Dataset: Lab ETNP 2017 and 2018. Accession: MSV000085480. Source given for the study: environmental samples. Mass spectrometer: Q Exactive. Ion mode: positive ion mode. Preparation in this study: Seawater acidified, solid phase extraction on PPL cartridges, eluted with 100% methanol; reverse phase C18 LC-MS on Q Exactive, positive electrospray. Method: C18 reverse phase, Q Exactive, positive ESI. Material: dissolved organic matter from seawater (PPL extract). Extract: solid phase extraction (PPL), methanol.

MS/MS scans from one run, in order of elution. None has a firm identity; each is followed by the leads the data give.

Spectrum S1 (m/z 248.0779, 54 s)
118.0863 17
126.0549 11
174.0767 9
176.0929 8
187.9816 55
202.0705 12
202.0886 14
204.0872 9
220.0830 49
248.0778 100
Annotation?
Ion formula probably C10H10N5O3+.

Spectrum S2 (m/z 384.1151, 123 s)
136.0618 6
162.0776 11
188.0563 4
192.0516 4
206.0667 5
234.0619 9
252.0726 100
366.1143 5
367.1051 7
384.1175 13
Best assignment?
[M+H]+ of C14H17N5O8; best candidate, uncertain: S-N6-succinyladenosine, O=C(O)CC(Nc1ncnc2c1ncn2C1OC(CO)C(O)C1O)C(=O)O. (p = 0.61).
Candidates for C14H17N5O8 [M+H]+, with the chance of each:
  0.61 S-N6-succinyladenosine, O=C(O)CC(Nc1ncnc2c1ncn2C1OC(CO)C(O)C1O)C(=O)O
  0.39 not listed
Annotated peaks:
  m/z 384.1175 C14H18N5O8+ (precursor)
  m/z 252.0726 C9H10N5O4+ loss of C5H8O4
  m/z 234.0619 C9H8N5O3+ loss of C5H10O5
  m/z 192.0516 C7H6N5O2+ loss of C7H12O6
  m/z 162.0776 C7H8N5+
  m/z 136.0618 C5H6N5+

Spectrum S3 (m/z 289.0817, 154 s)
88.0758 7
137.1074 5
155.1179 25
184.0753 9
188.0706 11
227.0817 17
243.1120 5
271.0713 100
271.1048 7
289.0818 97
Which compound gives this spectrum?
Ion formula probably C14H13N2O5+. Possibly formed in the source. (p = 0.50).
Annotated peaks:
  m/z 289.0818 C14H13N2O5+ (precursor)
  m/z 271.0713 C14H11N2O4+ loss of H2O
  m/z 227.0817 C13H11N2O2+ loss of CH2O3
  m/z 188.0706 C11H10NO2+ loss of C3H3NO3
  m/z 184.0753 C12H10NO+ loss of C2H3NO4

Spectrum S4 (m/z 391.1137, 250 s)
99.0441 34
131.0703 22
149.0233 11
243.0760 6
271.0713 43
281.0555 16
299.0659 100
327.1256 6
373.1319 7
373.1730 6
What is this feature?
Formula candidates: C18H19N2O8+, score 0.72. If right, neutral C18H18N2O8, [M+H]+. Under C18H19N2O8+: fragment formulas: 299.0659 C15H11N2O5+, 281.0555 C15H9N2O4+, 271.0713 C14H11N2O4+, 243.0760 C13H11N2O3+, 149.0233 C8H5O3+, 131.0703 C6H11O3+, 99.0441 C5H7O2+.

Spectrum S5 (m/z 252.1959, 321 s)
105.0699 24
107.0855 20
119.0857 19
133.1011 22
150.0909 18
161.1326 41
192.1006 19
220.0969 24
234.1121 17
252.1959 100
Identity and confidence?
Ion formula probably C15H26NO2+. The call may need more than this one scan. (p = 0.74).
Annotated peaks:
  m/z 252.1959 C15H26NO2+ (precursor)
  m/z 161.1326 C12H17+ loss of C3H9NO2
  m/z 150.0909 C9H12NO+ loss of C6H14O
  m/z 133.1011 C10H13+ loss of C5H13NO2
  m/z 119.0857 C9H11+ loss of C6H15NO2
  m/z 107.0855 C8H11+ loss of C7H15NO2
  m/z 105.0699 C8H9+ loss of C7H17NO2

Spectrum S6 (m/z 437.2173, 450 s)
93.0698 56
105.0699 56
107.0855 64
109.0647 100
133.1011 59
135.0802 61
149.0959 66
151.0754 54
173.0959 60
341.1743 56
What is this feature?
Ion formula probably C23H33O8+. (p = 0.80).
Annotated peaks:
  m/z 341.1743 C21H25O4+ loss of C2H8O4
  m/z 173.0959 C12H13O+
  m/z 151.0754 C9H11O2+
  m/z 149.0959 C10H13O+
  m/z 135.0802 C9H11O+
  m/z 133.1011 C10H13+
  m/z 109.0647 C7H9O+
  m/z 107.0855 C8H11+
  m/z 105.0699 C8H9+
  m/z 93.0698 C7H9+

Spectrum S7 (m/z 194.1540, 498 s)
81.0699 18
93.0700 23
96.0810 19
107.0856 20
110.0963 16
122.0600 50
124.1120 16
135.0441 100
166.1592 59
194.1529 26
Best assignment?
Ion formula probably C12H20NO+. (p = 0.81).
Annotated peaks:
  m/z 194.1529 C12H20NO+ (precursor)
  m/z 166.1592 C11H20N+ loss of CO
  m/z 124.1120 C8H14N+ loss of C4H6O
  m/z 122.0600 C7H8NO+ loss of C5H12
  m/z 110.0963 C7H12N+ loss of C5H8O
  m/z 107.0856 C8H11+ loss of C4H9NO
  m/z 96.0810 C6H10N+ loss of C6H10O
  m/z 93.0700 C7H9+ loss of C5H11NO
  m/z 81.0699 C6H9+ loss of C6H11NO

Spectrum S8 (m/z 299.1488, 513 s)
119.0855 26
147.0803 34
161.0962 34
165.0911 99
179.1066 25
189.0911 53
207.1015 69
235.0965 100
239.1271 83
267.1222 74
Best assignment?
Ion C15H23O6+, likely [M+H]+ of C15H22O6; structure open. (p = 0.87).
Annotated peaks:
  m/z 267.1222 C14H19O5+ loss of CH4O
  m/z 239.1271 C13H19O4+ loss of C2H4O2
  m/z 235.0965 C13H15O4+ loss of C2H8O2
  m/z 207.1015 C12H15O3+ loss of C3H8O3
  m/z 189.0911 C12H13O2+ loss of C3H10O4
  m/z 179.1066 C11H15O2+ loss of C4H8O4
  m/z 165.0911 C10H13O2+ loss of C5H10O4
  m/z 161.0962 C11H13O+ loss of C4H10O5
  m/z 147.0803 C10H11O+ loss of C5H12O5
  m/z 119.0855 C9H11+ loss of C6H12O6

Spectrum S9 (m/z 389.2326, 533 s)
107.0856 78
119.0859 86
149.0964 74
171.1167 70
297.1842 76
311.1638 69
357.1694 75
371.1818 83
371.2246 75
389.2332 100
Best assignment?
Ion formula probably C23H33O5+. (p = 0.72).
Annotated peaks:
  m/z 389.2332 C23H33O5+ (precursor)
  m/z 311.1638 C20H23O3+ loss of C3H10O2
  m/z 297.1842 C20H25O2+ loss of C3H8O3
  m/z 171.1167 C13H15+
  m/z 149.0964 C10H13O+
  m/z 119.0859 C9H11+
  m/z 107.0856 C8H11+

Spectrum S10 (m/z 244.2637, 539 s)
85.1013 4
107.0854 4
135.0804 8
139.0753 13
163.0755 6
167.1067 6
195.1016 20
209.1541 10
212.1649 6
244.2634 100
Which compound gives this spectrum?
Ion formula probably C15H34NO+. A better scan would help confirm this.

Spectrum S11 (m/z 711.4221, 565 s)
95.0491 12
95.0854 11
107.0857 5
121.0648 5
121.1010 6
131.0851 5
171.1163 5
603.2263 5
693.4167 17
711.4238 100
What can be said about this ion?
Low-mass fragments fit 171.1163 C13H15+, 131.0851 C10H11+, 121.1010 C9H13+, 121.0648 C8H9O+, 107.0857 C8H11+, 95.0854 C7H11+, 95.0491 C6H7O+.

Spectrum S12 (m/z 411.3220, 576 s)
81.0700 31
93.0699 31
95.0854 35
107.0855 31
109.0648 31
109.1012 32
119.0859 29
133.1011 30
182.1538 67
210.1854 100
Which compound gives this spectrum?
Ion formula probably C23H43N2O4+. (p = 0.55).
Annotated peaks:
  m/z 210.1854 C13H24NO+
  m/z 182.1538 C11H20NO+
  m/z 133.1011 C10H13+
  m/z 119.0859 C9H11+
  m/z 109.1012 C8H13+
  m/z 109.0648 C7H9O+
  m/z 107.0855 C8H11+
  m/z 95.0854 C7H11+
  m/z 93.0699 C7H9+
  m/z 81.0700 C6H9+

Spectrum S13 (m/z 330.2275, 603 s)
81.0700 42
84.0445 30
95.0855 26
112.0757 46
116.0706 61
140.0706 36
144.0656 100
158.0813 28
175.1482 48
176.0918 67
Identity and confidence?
Ion C17H32NO5+, likely [M+H]+ of C17H31NO5; structure open. (p = 0.82).
Candidates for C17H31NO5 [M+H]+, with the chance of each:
  0.08 2-(undecanoylamino)hexanedioic acid, CCCCCCCCCCC(=O)NC(CCCC(=O)O)C(=O)O (in silico)
  0.05 glutamate dodecanoic acid, CCCCCCCCCCCC(=O)NC(CCC(=O)O)C(=O)O
  0.05 CCCCCCCCCC(=O)NC(CCCC(=O)OC)C(=O)O (in silico)
  0.82 not listed
Annotated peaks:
  m/z 176.0918 C7H14NO4+ loss of C10H18O
  m/z 175.1482 C13H19+ loss of C4H13NO5
  m/z 158.0813 C7H12NO3+ loss of C10H20O2
  m/z 144.0656 C6H10NO3+ loss of C11H22O2
  m/z 140.0706 C7H10NO2+ loss of C10H22O3
  m/z 116.0706 C5H10NO2+
  m/z 112.0757 C6H10NO+
  m/z 95.0855 C7H11+
  m/z 84.0445 C4H6NO+
  m/z 81.0700 C6H9+

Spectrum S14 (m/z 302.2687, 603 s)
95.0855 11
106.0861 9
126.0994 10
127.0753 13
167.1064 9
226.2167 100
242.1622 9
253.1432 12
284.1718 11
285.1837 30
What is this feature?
Ion formula probably C17H36NO3+. (p = 0.72).
Annotated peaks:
  m/z 226.2167 C14H28NO+ loss of C3H8O2
  m/z 127.0753 C7H11O2+ loss of C10H25NO
  m/z 106.0861 C4H12NO2+ loss of C13H24O
  m/z 95.0855 C7H11+

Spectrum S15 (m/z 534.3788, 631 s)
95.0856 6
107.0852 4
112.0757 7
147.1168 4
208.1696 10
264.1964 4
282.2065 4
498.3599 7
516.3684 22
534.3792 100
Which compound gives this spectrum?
Ion C31H52NO6+, likely [M+H]+ of C31H51NO6; structure open. (p = 0.86).
Annotated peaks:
  m/z 534.3792 C31H52NO6+ (precursor)
  m/z 516.3684 C31H50NO5+ loss of H2O
  m/z 282.2065 C16H28NO3+
  m/z 264.1964 C16H26NO2+
  m/z 208.1696 C13H22NO+
  m/z 147.1168 C11H15+
  m/z 112.0757 C6H10NO+
  m/z 107.0852 C8H11+
  m/z 95.0856 C7H11+
